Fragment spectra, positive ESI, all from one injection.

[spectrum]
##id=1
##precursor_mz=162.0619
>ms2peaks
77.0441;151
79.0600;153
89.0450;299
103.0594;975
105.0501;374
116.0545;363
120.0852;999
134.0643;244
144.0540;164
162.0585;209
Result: Ion C6H12NO2S+, likely [M+H]+ of C6H11NO2S; structure open. Elutes at 0.8 min.

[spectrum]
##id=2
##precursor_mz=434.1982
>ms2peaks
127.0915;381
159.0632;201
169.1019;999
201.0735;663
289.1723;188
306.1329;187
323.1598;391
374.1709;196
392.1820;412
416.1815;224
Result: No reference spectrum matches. Formula: undetermined. Elutes at 1.0 min.

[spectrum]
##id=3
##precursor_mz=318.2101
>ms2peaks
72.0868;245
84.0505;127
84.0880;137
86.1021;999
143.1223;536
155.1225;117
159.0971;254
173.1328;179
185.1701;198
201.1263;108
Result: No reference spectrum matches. Formula: undetermined. Elutes at 1.3 min.

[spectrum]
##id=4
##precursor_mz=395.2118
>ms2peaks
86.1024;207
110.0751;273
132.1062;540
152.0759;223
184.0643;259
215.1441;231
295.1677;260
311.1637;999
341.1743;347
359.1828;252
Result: Probably not a sample metabolite as such: calcium adduct ion, CaC15H37N3O4S+. Estimated probability 0.63. Elutes at 1.4 min.

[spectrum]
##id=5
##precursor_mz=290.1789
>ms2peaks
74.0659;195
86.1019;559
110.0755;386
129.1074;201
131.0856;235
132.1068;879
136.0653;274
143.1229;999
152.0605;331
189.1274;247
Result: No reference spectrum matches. Formula: undetermined. Elutes at 2.5 min.

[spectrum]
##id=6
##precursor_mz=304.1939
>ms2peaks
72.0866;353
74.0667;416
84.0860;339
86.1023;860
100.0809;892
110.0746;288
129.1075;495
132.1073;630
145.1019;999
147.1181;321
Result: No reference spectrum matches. Formula: undetermined. Low-mass fragments fit 147.1181 C11H15+. Elutes at 2.5 min.

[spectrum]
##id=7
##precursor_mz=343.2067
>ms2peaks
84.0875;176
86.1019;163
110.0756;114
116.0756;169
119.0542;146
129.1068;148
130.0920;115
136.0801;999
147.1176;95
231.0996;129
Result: Tentative composition C20H27N2O3+. Much of the strong signal is not assigned to this ion. Elutes at 2.6 min.

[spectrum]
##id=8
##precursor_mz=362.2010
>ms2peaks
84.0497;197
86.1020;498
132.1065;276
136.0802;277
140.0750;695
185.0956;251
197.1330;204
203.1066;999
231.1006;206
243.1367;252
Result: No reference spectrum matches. Formula: undetermined. Elutes at 2.6 min.

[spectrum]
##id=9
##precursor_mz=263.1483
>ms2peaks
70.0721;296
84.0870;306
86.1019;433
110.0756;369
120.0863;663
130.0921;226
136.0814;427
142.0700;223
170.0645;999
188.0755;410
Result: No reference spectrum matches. Formula: undetermined. Elutes at 2.7 min.

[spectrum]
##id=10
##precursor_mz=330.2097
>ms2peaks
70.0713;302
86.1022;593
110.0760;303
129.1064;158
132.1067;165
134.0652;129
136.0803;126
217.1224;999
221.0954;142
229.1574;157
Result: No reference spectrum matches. Formula: undetermined. Elutes at 2.7 min.

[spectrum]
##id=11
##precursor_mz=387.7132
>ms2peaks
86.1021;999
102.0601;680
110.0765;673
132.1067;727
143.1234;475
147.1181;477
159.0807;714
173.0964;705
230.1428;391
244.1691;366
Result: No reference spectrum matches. Formula: undetermined. Low-mass fragments fit 147.1181 C11H15+. Elutes at 2.7 min.

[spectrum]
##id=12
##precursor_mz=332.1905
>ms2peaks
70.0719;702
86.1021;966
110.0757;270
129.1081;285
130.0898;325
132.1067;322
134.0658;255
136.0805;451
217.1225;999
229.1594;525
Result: Tentative composition C19H26NO4+. This scan alone may not settle the call. Much of the strong signal is not assigned to this ion. Elutes at 2.7 min.

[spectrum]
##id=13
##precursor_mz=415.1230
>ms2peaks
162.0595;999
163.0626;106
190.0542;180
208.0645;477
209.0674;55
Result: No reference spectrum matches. Formula candidates: C14H27N2O8S2+ (100% of fragment height). Elutes at 2.8 min.

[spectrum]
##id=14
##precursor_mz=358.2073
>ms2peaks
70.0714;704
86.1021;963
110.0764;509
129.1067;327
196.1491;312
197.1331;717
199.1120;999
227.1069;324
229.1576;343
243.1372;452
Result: Tentative composition C21H28NO4+. Much of the strong signal is not assigned to this ion. Elutes at 2.9 min.

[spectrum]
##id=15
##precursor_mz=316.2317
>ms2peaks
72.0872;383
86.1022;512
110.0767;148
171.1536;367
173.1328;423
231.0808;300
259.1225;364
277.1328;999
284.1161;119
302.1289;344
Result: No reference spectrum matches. Formula: undetermined. Elutes at 2.9 min.

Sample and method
Organism: Mus musculus
MS platform: impact
Time: day 17 post-infection
Treatment: Trypanosoma cruzi infection (CL+Luc)
Health: Chagas disease (infected)
Latitude and longitude as deposited: 32.84 N, 117.26 W
Method: LC-MS C18 positive ESI, maXis Impact
Infection phase: post
Extract: 50% methanol
Material: feces
Tags: Chagas, fecal, Trypanosoma cruzi
